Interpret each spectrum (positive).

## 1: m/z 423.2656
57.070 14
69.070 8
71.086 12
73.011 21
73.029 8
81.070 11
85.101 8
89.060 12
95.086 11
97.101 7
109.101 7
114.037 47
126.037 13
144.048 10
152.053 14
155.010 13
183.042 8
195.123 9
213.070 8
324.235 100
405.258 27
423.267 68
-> Fragments with one fitting formula: 109.101 C8H13+, 97.101 C7H13+, 95.086 C7H11+, 89.060 C4H9O2+, 85.101 C6H13+, 81.070 C6H9+, 73.029 C3H5O2+, 71.086 C5H11+, 69.070 C5H9+, 57.070 C4H9+. Ranked ion formulas (unconfirmed): C23H39N2O3S+, score 0.15. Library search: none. RT = 5.8 min

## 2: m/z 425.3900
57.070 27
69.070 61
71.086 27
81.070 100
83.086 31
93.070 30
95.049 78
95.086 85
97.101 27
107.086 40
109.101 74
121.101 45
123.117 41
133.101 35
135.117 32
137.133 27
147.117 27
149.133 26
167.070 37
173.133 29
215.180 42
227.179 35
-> Best ion formula, uncertain: C29H49N2+. This ion alone may not settle the call. RT = 6.0 min.
Assigned peaks: m/z 57.070 C4H9+; m/z 69.070 C5H9+; m/z 71.086 C5H11+; m/z 81.070 C6H9+; m/z 83.086 C6H11+; m/z 93.070 C7H9+; m/z 95.086 C7H11+; m/z 97.101 C7H13+; m/z 107.086 C8H11+; m/z 109.101 C8H13+; m/z 123.117 C9H15+; m/z 137.133 C10H17+; m/z 147.117 C11H15+; m/z 149.133 C11H17+; m/z 173.133 C13H17+; m/z 215.180 C16H23+; m/z 227.179 C17H23+

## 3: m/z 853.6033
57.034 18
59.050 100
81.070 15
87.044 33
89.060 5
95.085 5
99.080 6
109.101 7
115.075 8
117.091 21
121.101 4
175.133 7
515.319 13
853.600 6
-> Fragments with one fitting formula: 109.101 C8H13+, 87.044 C4H7O2+, 81.070 C6H9+, 59.050 C3H7O+, 57.034 C3H5O+. No confident formula. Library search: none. RT = 6.8 min

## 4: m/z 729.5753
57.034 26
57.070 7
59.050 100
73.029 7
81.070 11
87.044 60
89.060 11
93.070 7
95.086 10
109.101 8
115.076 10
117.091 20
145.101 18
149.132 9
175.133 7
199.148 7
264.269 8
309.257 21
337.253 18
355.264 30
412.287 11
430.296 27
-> Best ion formula, uncertain: C44H77N2O6+. This ion alone may not settle the call. RT = 6.8 min.
Assigned peaks: m/z 57.034 C3H5O+; m/z 57.070 C4H9+; m/z 59.050 C3H7O+; m/z 73.029 C3H5O2+; m/z 81.070 C6H9+; m/z 87.044 C4H7O2+; m/z 93.070 C7H9+; m/z 95.086 C7H11+; m/z 109.101 C8H13+; m/z 115.076 C6H11O2+; m/z 117.091 C6H13O2+; m/z 145.101 C11H13+; m/z 149.132 C11H17+; m/z 175.133 C9H19O3+; m/z 199.148 C15H19+; m/z 264.269 C18H34N+; m/z 309.257 C23H33+; m/z 337.253 C24H33O+; m/z 355.264 C24H35O2+; m/z 412.287 C26H38NO3+; m/z 430.296 C26H40NO4+

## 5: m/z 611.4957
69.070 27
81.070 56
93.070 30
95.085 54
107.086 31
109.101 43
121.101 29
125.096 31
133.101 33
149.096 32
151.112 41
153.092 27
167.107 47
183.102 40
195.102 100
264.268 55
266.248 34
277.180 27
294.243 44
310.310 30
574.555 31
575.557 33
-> Fragments with one fitting formula: 109.101 C8H13+, 107.086 C8H11+, 95.085 C7H11+, 93.070 C7H9+, 81.070 C6H9+, 69.070 C5H9+. No confident formula. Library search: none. RT = 6.7 min

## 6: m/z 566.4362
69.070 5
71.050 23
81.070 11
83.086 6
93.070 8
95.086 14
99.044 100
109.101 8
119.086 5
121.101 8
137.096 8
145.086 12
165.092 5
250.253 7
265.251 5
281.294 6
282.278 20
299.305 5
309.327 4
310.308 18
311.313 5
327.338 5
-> Fragments with one fitting formula: 119.086 C9H11+, 109.101 C8H13+, 95.086 C7H11+, 93.070 C7H9+, 83.086 C6H11+, 81.070 C6H9+, 71.050 C4H7O+. No confident formula. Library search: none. RT = 6.3 min

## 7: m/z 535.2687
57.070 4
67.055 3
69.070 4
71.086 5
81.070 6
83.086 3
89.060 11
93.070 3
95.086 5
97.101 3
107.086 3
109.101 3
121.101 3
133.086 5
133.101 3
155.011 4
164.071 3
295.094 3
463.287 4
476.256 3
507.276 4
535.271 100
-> Neutral losses: CO to 507.276. Ranked ion formulas (unconfirmed): C32H39O7+, score 0.53. If C32H39O7+: main product ions: 507.276 C31H39O6+, 463.287 C30H39O4+, 109.101 C8H13+, 107.086 C8H11+, 97.101 C7H13+, 95.086 C7H11+, 93.070 C7H9+, 83.086 C6H11+, 81.070 C6H9+, 71.086 C5H11+, 69.070 C5H9+, 67.055 C5H7+, 57.070 C4H9+. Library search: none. RT = 5.8 min

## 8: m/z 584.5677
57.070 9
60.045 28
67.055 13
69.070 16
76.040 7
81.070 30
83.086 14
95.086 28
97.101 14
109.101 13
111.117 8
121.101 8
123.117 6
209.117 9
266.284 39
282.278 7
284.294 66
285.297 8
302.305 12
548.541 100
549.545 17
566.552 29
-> Fragments with one fitting formula: 123.117 C9H15+, 111.117 C8H15+, 109.101 C8H13+, 97.101 C7H13+, 95.086 C7H11+, 83.086 C6H11+, 81.070 C6H9+, 76.040 C2H6NO2+, 69.070 C5H9+, 67.055 C5H7+, 60.045 C2H6NO+, 57.070 C4H9+. No confident formula. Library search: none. RT = 6.6 min

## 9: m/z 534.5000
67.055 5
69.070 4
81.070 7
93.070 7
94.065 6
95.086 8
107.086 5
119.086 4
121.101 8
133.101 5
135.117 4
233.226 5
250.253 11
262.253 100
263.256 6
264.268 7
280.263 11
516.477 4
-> Ranked ion formulas (unconfirmed): C31H69NO3P+, score 0.55. If C31H69NO3P+: assigned ions: 264.268 C18H34N+, 262.253 C18H32N+, 250.253 C17H32N+, 233.226 C17H29+, 119.086 C9H11+, 107.086 C8H11+, 95.086 C7H11+, 94.065 C6H8N+, 93.070 C7H9+, 81.070 C6H9+, 69.070 C5H9+, 67.055 C5H7+. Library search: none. RT = 6.8 min

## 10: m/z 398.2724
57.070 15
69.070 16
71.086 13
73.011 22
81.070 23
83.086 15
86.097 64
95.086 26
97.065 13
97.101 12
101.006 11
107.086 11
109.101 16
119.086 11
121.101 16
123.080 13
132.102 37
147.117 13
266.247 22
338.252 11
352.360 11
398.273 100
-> Neutral losses: C2H4O2 to 338.252. Ranked ion formulas (unconfirmed): C22H40NO3S+, score 0.81. Top candidate: [M+H]+ of C22H39NO3S. If C22H40NO3S+: assigned ions: 338.252 C20H36NOS+, 266.247 C17H32NO+, 147.117 C11H15+, 132.102 C6H14NO2+, 123.080 C8H11O+, 119.086 C9H11+, 109.101 C8H13+, 107.086 C8H11+, 101.006 C4H5OS+, 97.101 C7H13+, 97.065 C6H9O+, 95.086 C7H11+, 86.097 C5H12N+, 83.086 C6H11+, 81.070 C6H9+, 73.011 C3H5S+, 71.086 C5H11+, 69.070 C5H9+, 57.070 C4H9+. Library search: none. RT = 6.0 min

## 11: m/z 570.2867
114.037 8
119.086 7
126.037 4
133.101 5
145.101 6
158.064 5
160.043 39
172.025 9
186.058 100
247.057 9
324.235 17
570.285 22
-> Best ion formula, uncertain: C28H44NO11+. This spectrum alone may not be enough to confirm it. Some main peaks are unassigned, so the spectrum may be mixed. RT = 6.0 min

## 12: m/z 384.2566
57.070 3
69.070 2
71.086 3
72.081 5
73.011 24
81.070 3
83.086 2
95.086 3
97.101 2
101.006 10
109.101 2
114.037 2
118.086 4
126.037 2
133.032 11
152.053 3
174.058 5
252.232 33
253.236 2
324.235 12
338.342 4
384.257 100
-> Neutral losses: C2H4O2 to 324.235. Ranked ion formulas (unconfirmed): C21H38NO3S+, score 0.89. Top candidate: [M+H]+ of C21H37NO3S. If C21H38NO3S+: fragment formulas: 324.235 C19H34NOS+, 252.232 C16H30NO+, 174.058 C7H12NO2S+, 152.053 C8H10NS+, 133.032 C5H9O2S+, 126.037 C6H8NS+, 118.086 C5H12NO2+, 114.037 C5H8NS+, 109.101 C8H13+, 101.006 C4H5OS+, 97.101 C7H13+, 95.086 C7H11+, 83.086 C6H11+, 81.070 C6H9+, 73.011 C3H5S+, 72.081 C4H10N+, 71.086 C5H11+, 69.070 C5H9+, 57.070 C4H9+. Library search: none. RT = 5.8 min

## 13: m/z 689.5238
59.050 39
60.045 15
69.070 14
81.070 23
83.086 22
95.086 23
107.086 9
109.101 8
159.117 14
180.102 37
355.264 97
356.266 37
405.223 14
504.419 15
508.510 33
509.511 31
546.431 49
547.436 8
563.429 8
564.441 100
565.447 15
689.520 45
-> Fragments with one fitting formula: 159.117 C12H15+, 109.101 C8H13+, 107.086 C8H11+, 95.086 C7H11+, 83.086 C6H11+, 81.070 C6H9+, 69.070 C5H9+, 60.045 C2H6NO+, 59.050 C3H7O+. Ranked ion formulas (unconfirmed): C37H74N2O7P+, score 0.40; C44H69N2O4+, score 0.14. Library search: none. RT = 6.6 min

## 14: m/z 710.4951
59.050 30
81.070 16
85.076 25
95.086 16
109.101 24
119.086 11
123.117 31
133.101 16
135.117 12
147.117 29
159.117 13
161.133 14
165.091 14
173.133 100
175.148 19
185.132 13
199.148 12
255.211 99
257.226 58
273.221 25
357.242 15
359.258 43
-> Fragments with one fitting formula: 173.133 C13H17+, 161.133 C12H17+, 159.117 C12H15+, 147.117 C11H15+, 123.117 C9H15+, 119.086 C9H11+, 109.101 C8H13+, 95.086 C7H11+, 85.076 C4H9N2+, 81.070 C6H9+, 59.050 C3H7O+. No confident formula. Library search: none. RT = 6.5 min

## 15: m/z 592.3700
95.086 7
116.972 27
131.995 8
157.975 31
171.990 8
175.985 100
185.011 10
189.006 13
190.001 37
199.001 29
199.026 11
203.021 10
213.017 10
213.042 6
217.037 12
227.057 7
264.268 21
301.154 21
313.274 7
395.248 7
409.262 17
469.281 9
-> Fragments with one fitting formula: 95.086 C7H11+. No confident formula. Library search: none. RT = 6.7 min

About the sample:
Organism: Homo sapiens
MS platform: Q Exactive
Material: feces
Extract: ethanol-water (9:1)
Method: C18 positive ESI, Q Exactive
Clinical group: healthy
Project: Amerindians UrbanizationGradient
